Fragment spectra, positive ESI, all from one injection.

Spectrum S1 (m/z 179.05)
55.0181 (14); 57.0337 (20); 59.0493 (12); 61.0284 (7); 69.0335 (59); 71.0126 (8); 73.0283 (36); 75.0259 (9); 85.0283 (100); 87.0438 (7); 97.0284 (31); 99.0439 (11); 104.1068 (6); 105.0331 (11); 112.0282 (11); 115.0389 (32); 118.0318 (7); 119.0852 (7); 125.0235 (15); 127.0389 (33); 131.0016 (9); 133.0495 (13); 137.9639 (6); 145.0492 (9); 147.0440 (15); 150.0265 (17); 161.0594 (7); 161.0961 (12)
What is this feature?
Low-mass fragments fit 87.0438 C4H7O2+, 73.0283 C3H5O2+, 71.0126 C3H3O2+, 61.0284 C2H5O2+, 59.0493 C3H7O+, 57.0337 C3H5O+, 55.0181 C3H3O+. Elutes at 89 s.

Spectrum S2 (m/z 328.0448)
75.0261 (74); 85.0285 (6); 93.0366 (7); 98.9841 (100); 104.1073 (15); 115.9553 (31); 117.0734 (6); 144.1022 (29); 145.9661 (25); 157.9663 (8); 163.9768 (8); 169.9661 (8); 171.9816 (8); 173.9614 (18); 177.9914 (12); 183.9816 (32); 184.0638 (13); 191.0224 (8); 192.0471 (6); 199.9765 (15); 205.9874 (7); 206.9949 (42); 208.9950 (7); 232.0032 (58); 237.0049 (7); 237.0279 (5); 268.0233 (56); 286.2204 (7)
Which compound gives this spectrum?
Low-mass fragments fit 104.1073 C5H14NO+. Elutes at 91 s.

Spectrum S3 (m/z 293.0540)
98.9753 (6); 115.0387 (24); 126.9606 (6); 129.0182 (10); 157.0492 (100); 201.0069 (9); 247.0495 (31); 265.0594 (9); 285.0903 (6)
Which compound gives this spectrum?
No confident match or formula. Elutes at 100 s.

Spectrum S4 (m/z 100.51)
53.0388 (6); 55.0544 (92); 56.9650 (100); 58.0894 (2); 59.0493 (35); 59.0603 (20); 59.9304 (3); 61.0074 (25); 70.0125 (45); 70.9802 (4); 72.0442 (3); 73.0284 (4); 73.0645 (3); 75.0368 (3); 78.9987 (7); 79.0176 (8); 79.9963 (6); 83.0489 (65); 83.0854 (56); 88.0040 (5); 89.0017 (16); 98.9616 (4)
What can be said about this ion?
Unknown. Elutes at 114 s.

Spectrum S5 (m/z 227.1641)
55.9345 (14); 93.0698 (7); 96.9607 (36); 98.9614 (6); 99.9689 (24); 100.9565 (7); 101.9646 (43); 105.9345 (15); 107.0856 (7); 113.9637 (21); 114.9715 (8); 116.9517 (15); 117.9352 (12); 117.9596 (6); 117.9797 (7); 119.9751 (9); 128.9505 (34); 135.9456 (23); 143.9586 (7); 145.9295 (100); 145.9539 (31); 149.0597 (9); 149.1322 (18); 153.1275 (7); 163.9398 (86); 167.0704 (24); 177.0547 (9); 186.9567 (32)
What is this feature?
Reads as inorganic or metal-containing ion. Elutes at 116 s.

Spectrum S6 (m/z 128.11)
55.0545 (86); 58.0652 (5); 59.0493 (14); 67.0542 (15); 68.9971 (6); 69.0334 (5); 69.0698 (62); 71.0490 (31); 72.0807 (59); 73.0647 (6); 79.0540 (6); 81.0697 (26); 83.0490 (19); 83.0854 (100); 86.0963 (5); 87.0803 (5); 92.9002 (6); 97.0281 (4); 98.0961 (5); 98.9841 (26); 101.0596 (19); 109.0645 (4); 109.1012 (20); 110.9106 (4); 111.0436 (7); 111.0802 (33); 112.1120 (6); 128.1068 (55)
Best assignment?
Unassigned. Elutes at 129 s.

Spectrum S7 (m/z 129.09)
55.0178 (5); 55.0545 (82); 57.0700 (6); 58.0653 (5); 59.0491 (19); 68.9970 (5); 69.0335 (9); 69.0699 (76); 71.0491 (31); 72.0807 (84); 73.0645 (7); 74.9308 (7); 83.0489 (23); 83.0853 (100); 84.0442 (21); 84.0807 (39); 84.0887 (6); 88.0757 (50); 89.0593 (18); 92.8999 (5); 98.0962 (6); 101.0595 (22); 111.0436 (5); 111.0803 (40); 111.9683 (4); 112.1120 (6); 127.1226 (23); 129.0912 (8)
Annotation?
Low-mass fragments fit 89.0593 C4H9O2+, 88.0757 C4H10NO+, 84.0807 C5H10N+, 83.0853 C6H11+, 72.0807 C4H10N+, 69.0699 C5H9+, 59.0491 C3H7O+, 57.0700 C4H9+, 55.0545 C4H7+, 55.0178 C3H3O+. Commonly read as 89.0593 (polyethylene glycol unit), 84.0807 (lysine or pipecolate immonium), though other structures fit. Elutes at 129 s.

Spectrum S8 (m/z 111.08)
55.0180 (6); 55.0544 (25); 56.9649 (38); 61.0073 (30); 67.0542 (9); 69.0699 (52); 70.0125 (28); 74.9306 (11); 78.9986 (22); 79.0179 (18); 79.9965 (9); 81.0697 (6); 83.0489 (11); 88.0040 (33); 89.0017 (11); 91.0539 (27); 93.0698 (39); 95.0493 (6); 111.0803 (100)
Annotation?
Low-mass fragments fit 69.0699 C5H9+, 55.0544 C4H7+, 55.0180 C3H3O+. Elutes at 129 s.

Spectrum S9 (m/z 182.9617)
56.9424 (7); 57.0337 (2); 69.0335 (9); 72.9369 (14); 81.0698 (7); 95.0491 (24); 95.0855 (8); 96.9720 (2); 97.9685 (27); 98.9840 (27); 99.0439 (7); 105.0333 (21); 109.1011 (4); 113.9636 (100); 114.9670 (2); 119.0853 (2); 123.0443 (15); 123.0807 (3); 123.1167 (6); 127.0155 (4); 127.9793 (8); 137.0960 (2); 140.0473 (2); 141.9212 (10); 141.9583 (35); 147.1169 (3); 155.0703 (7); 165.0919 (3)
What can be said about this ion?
Reads as iron adduct ion (FeC5H5NO3+). Elutes at 133 s.

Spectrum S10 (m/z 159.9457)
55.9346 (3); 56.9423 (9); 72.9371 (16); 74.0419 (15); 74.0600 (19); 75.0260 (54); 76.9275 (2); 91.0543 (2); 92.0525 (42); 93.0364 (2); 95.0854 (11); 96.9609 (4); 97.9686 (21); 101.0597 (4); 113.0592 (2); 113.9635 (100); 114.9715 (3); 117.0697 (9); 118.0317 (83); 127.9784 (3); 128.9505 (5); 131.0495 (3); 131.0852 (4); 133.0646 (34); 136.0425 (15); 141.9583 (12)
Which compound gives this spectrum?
Reads as inorganic or metal-containing ion. Elutes at 134 s.

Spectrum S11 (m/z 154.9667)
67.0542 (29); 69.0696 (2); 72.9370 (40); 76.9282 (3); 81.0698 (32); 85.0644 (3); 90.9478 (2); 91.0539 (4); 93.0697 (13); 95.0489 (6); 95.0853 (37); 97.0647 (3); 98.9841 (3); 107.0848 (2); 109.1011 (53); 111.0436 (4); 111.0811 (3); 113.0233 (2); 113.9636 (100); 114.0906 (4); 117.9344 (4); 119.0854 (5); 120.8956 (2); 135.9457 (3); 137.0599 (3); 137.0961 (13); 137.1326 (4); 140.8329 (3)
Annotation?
Reads as inorganic or metal-containing ion. Elutes at 137 s.

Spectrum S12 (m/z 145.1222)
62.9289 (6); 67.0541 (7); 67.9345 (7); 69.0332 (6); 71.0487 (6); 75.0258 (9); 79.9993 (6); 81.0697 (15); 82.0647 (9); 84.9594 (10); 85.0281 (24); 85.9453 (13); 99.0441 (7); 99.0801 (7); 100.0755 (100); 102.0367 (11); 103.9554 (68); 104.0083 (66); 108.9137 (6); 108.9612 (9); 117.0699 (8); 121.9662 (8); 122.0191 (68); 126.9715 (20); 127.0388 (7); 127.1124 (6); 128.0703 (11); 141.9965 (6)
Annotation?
No annotation. Elutes at 137 s.

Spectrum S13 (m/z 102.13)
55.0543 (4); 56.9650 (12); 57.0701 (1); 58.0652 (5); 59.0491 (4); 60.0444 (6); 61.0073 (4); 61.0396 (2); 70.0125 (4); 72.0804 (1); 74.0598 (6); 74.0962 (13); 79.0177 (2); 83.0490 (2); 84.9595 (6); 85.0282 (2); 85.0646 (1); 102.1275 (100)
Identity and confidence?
No annotation. Elutes at 140 s.

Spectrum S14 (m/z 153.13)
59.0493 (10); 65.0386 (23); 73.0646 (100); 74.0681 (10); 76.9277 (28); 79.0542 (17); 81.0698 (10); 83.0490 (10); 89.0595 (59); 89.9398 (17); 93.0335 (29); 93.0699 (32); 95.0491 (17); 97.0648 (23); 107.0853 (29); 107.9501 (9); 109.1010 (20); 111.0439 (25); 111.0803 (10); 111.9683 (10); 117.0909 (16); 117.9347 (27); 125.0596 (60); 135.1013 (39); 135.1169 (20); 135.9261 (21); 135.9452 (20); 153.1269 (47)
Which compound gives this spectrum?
No annotation. Elutes at 142 s.

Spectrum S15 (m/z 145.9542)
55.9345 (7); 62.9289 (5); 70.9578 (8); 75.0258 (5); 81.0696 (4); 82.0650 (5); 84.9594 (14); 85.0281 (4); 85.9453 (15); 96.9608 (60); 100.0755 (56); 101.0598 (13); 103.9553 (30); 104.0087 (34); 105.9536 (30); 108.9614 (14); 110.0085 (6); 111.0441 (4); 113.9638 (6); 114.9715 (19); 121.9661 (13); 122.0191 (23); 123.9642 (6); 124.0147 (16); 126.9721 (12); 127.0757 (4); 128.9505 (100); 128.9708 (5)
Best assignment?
Reads as inorganic or metal-containing ion. Elutes at 193 s.

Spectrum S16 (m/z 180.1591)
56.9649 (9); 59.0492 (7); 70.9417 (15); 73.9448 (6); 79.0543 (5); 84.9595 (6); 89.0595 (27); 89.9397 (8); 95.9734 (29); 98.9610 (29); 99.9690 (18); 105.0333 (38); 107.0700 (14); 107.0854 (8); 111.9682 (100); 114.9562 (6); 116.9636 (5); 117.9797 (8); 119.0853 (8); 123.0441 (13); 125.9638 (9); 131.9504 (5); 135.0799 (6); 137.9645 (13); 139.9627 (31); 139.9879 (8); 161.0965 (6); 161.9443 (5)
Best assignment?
Not annotated. Elutes at 257 s.

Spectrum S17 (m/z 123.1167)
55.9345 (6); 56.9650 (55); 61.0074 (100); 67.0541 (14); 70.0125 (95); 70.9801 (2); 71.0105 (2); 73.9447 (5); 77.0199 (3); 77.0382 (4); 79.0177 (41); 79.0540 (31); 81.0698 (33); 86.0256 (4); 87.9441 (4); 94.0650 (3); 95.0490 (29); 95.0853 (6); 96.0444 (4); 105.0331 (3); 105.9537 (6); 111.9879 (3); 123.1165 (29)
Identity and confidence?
No annotation. Elutes at 273 s.

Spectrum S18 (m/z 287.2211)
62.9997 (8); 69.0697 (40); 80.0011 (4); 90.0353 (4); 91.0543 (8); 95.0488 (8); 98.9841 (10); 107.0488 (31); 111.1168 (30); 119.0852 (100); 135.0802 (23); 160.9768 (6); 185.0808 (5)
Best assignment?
Low-mass fragments fit 111.1168 C8H15+, 69.0697 C5H9+. Elutes at 309 s.

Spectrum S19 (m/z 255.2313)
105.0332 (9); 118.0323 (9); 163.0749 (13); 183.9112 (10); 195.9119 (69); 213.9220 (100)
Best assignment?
Reads as inorganic or metal-containing ion. Elutes at 333 s.

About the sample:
Listed for the study as a whole: Bacteria, Fungi
Mass spectrometer: Q Exactive Plus
Preparation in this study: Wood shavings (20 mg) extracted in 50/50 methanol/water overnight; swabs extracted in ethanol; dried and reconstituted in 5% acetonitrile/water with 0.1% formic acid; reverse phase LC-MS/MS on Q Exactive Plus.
Extract: ethanol swab extract
Material: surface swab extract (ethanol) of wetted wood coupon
Method: reverse phase LC-MS/MS, Q Exactive Plus
Study: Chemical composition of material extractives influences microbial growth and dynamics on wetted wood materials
